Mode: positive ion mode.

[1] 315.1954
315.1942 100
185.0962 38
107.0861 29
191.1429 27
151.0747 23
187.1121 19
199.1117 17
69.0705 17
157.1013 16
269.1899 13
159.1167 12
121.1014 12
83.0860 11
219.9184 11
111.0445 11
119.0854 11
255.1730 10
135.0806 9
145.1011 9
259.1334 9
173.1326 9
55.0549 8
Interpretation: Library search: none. No formula scored well. Losses from the precursor: CH2O2 to 269.1899, C4H8 to 259.1334. Low-mass fragments fit 173.1326 C13H17+, 157.1013 C12H13+, 135.0806 C9H11O+, 121.1014 C9H13+, 111.0445 C6H7O2+, 107.0861 C8H11+, 83.0860 C6H11+, 69.0705 C5H9+. Elutes at 12.0 min.

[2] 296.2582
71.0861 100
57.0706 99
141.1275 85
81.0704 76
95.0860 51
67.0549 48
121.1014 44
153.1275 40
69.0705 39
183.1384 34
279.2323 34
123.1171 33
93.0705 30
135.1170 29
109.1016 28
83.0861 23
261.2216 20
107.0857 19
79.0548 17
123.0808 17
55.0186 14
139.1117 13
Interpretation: C18H34NO2+; most likely C18H30O2 as [M+NH4]+. No structure assigned. Elutes at 11.6 min.
Peak formulas, by exact mass: 55.0186 C3H3O+ | 57.0706 C4H9+ | 67.0549 C5H7+ | 69.0705 C5H9+ | 71.0861 C5H11+ | 79.0548 C6H7+ | 81.0704 C6H9+ | 83.0861 C6H11+ | 93.0705 C7H9+ | 95.0860 C7H11+ | 107.0857 C8H11+ (C10H23NO2 lost) | 109.1016 C8H13+ (C10H21NO2 lost) | 121.1014 C9H13+ (C9H21NO2 lost) | 123.0808 C8H11O+ (C10H23NO lost) | 123.1171 C9H15+ (C9H19NO2 lost) | 135.1170 C10H15+ (C8H19NO2 lost) | 139.1117 C9H15O+ (C9H19NO lost) | 141.1275 C9H17O+ (C9H17NO lost) | 153.1275 C10H17O+ (C8H17NO lost) | 183.1384 C11H19O2+ (C7H15N lost) | 261.2216 C18H29O+ (H2O + NH3 lost) | 279.2323 C18H31O2+ (NH3 lost)

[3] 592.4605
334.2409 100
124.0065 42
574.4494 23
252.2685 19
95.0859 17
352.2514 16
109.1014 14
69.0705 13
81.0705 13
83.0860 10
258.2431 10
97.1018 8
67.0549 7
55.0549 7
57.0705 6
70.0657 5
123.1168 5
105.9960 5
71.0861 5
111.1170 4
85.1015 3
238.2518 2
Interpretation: Composition C32H66NO6S+; not identified further. Elutes at 12.0 min.

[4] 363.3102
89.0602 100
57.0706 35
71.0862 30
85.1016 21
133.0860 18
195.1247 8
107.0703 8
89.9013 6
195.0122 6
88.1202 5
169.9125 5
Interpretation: Likely 3,6,9,12-Tetraoxatetracosan-1-ol, CCCCCCCCCCCCOCCOCCOCCOCCO or a close isomer (C20H42O5, [M+H]+). Elutes at 12.2 min.
Possible structures for C20H42O5 [M+H]+ (probability): 3,6,9,12-Tetraoxatetracosan-1-ol, CCCCCCCCCCCCOCCOCCOCCOCCO: 0.74 | something else: 0.26
Peak formulas, by exact mass: 57.0706 C4H9+ | 71.0862 C5H11+ | 85.1016 C6H13+ | 107.0703 C4H11O3+

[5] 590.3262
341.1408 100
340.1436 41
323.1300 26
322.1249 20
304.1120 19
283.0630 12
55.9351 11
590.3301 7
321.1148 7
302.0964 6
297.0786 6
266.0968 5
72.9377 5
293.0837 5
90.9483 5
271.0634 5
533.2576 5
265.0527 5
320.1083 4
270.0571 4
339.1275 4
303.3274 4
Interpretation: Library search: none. Tentative formulas, best first: C31H48N3O6S+, score 0.19. Elutes at 11.5 min.

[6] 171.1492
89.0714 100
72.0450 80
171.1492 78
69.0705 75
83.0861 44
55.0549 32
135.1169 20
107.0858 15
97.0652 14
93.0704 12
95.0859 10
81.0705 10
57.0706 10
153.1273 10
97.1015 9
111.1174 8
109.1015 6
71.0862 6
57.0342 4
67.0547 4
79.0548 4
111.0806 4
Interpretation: Tentatively 3-Cyclohexyl-1,1-dimethylurea, CN(C)C(=O)NC1CCCCC1 or a related isomer (C9H18N2O, [M+H]+). Elutes at 11.6 min.
Possible structures for C9H18N2O [M+H]+ (probability): 3-Cyclohexyl-1,1-dimethylurea, CN(C)C(=O)NC1CCCCC1: 0.30 | something else: 0.70
Peak formulas, by exact mass: 55.0549 C4H7+ (C5H12N2O lost) | 57.0342 C3H5O+ (C6H14N2 lost) | 57.0706 C4H9+ (C5H10N2O lost) | 67.0547 C5H7+ (C4H12N2O lost) | 69.0705 C5H9+ (C4H10N2O lost) | 71.0862 C5H11+ (C4H8N2O lost) | 72.0450 C3H6NO+ (C6H13N lost) | 81.0705 C6H9+ (C3H10N2O lost) | 83.0861 C6H11+ (C3H8N2O lost) | 89.0714 C3H9N2O+ (C6H10 lost) | 93.0704 C7H9+ (C2H10N2O lost) | 95.0859 C7H11+ (C2H8N2O lost) | 97.0652 C6H9O+ (C3H10N2 lost) | 97.1015 C7H13+ (C2H6N2O lost) | 107.0858 C8H11+ (CH8N2O lost) | 109.1015 C8H13+ (CH6N2O lost) | 111.1174 C8H15+ (CH4N2O lost) | 171.1492 C9H19N2O+ precursor

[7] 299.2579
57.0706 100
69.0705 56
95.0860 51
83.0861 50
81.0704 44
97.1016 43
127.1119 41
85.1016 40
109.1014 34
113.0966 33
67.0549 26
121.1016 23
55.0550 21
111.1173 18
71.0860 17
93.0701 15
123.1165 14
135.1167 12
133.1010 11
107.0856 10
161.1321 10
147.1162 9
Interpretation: C18H35O3+; most likely C18H34O3 as [M+H]+. No structure assigned. Class: Fatty Acyls. Elutes at 12.1 min.
Peak formulas, by exact mass: 55.0550 C4H7+ | 57.0706 C4H9+ | 67.0549 C5H7+ | 69.0705 C5H9+ | 71.0860 C5H11+ | 81.0704 C6H9+ | 83.0861 C6H11+ | 85.1016 C6H13+ | 93.0701 C7H9+ | 95.0860 C7H11+ | 97.1016 C7H13+ | 107.0856 C8H11+ (C10H24O3 lost) | 109.1014 C8H13+ (C10H22O3 lost) | 111.1173 C8H15+ (C10H20O3 lost) | 113.0966 C7H13O+ (C11H22O2 lost) | 121.1016 C9H13+ (C9H22O3 lost) | 123.1165 C9H15+ (C9H20O3 lost) | 127.1119 C8H15O+ (C10H20O2 lost) | 133.1010 C10H13+ (C8H22O3 lost) | 135.1167 C10H15+ (C8H20O3 lost) | 161.1321 C12H17+ (C6H18O3 lost)

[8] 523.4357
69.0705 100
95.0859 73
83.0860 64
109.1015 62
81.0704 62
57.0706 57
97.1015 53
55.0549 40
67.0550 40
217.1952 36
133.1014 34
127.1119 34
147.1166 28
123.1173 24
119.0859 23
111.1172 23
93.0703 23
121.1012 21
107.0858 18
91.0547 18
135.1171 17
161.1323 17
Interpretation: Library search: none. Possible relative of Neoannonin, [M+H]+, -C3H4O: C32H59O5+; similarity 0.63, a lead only. Tentative formulas, best first: C32H59O5+, score 0.80. Under C32H59O5+: main product ions: 217.1952 C16H25+, 161.1323 C12H17+, 147.1166 C11H15+, 135.1171 C10H15+, 133.1014 C10H13+, 127.1119 C8H15O+, 123.1173 C9H15+, 121.1012 C9H13+, 119.0859 C9H11+, 111.1172 C8H15+, 109.1015 C8H13+, 107.0858 C8H11+, 97.1015 C7H13+, 95.0859 C7H11+, 93.0703 C7H9+, 91.0547 C7H7+, 83.0860 C6H11+, 81.0704 C6H9+, 69.0705 C5H9+, 67.0550 C5H7+, 57.0706 C4H9+, 55.0549 C4H7+. Elutes at 11.8 min.

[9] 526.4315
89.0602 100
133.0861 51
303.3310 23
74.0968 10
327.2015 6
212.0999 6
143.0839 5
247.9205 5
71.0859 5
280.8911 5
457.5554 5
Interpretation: Ion formula probably C27H60NO8+. Elutes at 12.3 min.
Possible structures for C27H56O8 [M+NH4]+ (probability): CCCCCCCCCCCCCOCCOCCOCCOCCOCCOCCOCCO: 0.23 | CC(C)CCCCCCCCCCOCCOCCOCCOCCOCCOCCOCCO: 0.03 | CCCCCCCCCCCC(C)OCCOCCOCCOCCOCCOCCOCCO (in silico): 0.03 | something else: 0.71
Peak formulas, by exact mass: 71.0859 C5H11+ | 327.2015 C14H31O8+ (C13H29N lost)

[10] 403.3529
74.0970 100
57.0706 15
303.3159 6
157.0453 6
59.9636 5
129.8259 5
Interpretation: Ion formula probably C22H47N2O4+. Elutes at 12.0 min.
Peak formulas, by exact mass: 57.0706 C4H9+ | 74.0970 C4H12N+

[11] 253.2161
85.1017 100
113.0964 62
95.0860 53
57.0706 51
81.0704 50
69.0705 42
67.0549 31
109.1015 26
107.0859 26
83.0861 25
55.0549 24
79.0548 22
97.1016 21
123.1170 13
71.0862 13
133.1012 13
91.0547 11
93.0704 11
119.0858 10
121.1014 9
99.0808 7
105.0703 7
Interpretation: [M+H-H2O]+ of C16H30O3; best candidate, uncertain: 10-keto palmitic acid, CCCCCCC(=O)CCCCCCCCC(=O)O. Elutes at 11.7 min.
Possible structures for C16H30O3 [M+H-H2O]+ (probability): 10-keto palmitic acid, CCCCCCC(=O)CCCCCCCCC(=O)O: 0.58 | something else: 0.42
Peak formulas, by exact mass: 55.0549 C4H7+ (C12H22O2 lost) | 57.0706 C4H9+ (C12H20O2 lost) | 67.0549 C5H7+ (C11H22O2 lost) | 69.0705 C5H9+ (C11H20O2 lost) | 71.0862 C5H11+ (C11H18O2 lost) | 79.0548 C6H7+ (C10H22O2 lost) | 81.0704 C6H9+ (C10H20O2 lost) | 83.0861 C6H11+ (C10H18O2 lost) | 85.1017 C6H13+ (C10H16O2 lost) | 91.0547 C7H7+ (C9H22O2 lost) | 93.0704 C7H9+ (C9H20O2 lost) | 95.0860 C7H11+ (C9H18O2 lost) | 97.1016 C7H13+ (C9H16O2 lost) | 99.0808 C6H11O+ (C10H18O lost) | 105.0703 C8H9+ (C8H20O2 lost) | 107.0859 C8H11+ (C8H18O2 lost) | 109.1015 C8H13+ (C8H16O2 lost) | 113.0964 C7H13O+ (C9H16O lost) | 119.0858 C9H11+ (C7H18O2 lost) | 121.1014 C9H13+ (C7H16O2 lost) | 123.1170 C9H15+ (C7H14O2 lost) | 133.1012 C10H13+ (C6H16O2 lost)

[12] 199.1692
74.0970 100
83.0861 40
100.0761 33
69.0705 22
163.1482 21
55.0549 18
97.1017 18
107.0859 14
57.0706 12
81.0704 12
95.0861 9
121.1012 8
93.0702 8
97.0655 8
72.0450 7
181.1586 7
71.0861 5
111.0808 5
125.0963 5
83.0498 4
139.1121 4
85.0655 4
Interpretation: C12H23O2+; most likely C12H22O2 as [M+H]+. No structure assigned. Elutes at 11.6 min.
Peak formulas, by exact mass: 55.0549 C4H7+ (C8H16O2 lost) | 57.0706 C4H9+ (C8H14O2 lost) | 69.0705 C5H9+ (C7H14O2 lost) | 71.0861 C5H11+ (C7H12O2 lost) | 81.0704 C6H9+ (C6H14O2 lost) | 83.0861 C6H11+ (C6H12O2 lost) | 93.0702 C7H9+ (C5H14O2 lost) | 95.0861 C7H11+ (C5H12O2 lost) | 97.0655 C6H9O+ (C6H14O lost) | 97.1017 C7H13+ (C5H10O2 lost) | 107.0859 C8H11+ (C4H12O2 lost) | 111.0808 C7H11O+ (C5H12O lost) | 121.1012 C9H13+ (C3H10O2 lost) | 125.0963 C8H13O+ (C4H10O lost) | 163.1482 C12H19+ (2 H2O lost) | 181.1586 C12H21O+ (H2O lost)

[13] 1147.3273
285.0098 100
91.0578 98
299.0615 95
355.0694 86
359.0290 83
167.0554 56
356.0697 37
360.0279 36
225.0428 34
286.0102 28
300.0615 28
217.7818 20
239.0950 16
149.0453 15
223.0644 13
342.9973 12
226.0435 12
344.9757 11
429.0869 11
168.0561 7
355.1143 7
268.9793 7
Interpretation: Reads as siloxane background ion. Elutes at 12.4 min.

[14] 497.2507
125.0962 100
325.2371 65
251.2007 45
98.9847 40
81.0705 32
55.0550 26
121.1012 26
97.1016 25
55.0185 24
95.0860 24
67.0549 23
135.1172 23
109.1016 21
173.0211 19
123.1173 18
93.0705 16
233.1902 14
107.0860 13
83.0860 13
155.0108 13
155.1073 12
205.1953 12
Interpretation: A weak lead: LPG 16:2;O, C22H41O10P, [M+H]+. This scan alone may not settle the call. Elutes at 11.5 min.
Peak formulas, by exact mass: 55.0185 C3H3O+ | 55.0550 C4H7+ | 67.0549 C5H7+ | 81.0705 C6H9+ | 83.0860 C6H11+ | 93.0705 C7H9+ | 95.0860 C7H11+ | 97.1016 C7H13+ | 98.9847 H4O4P+ | 107.0860 C8H11+ | 109.1016 C8H13+ | 121.1012 C9H13+ | 123.1173 C9H15+ | 125.0962 C8H13O+ | 135.1172 C10H15+ | 155.0108 C3H8O5P+ | 155.1073 C9H15O2+ | 173.0211 C3H10O6P+ | 205.1953 C15H25+ | 233.1902 C16H25O+ | 251.2007 C16H27O2+

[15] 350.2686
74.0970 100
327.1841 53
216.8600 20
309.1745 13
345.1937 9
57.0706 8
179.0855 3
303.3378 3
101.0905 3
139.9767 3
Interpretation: Ion formula probably C21H36NO3+. Elutes at 11.7 min.
Peak formulas, by exact mass: 57.0706 C4H9+ | 74.0970 C4H12N+

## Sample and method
Sample origin: Synechococcus elongatus PCC 6301
MS platform: Q Exactive HF
Study design: A panel of cyanobacterial strains was grown and sampled as culture supernatant (solid-phase extracted) and as cell pellet extract for non-targeted LC-MS/MS metabolomics. The study supports a native metabolomics screen for chymotrypsin-binding protease inhibitors. Blanks, a medium control and a QC are included.
Extract: solid-phase extraction of supernatant
Method: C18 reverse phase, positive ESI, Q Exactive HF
Material: culture supernatant (SPE)
Project: Native metabolomics cyanobacteria protease screen
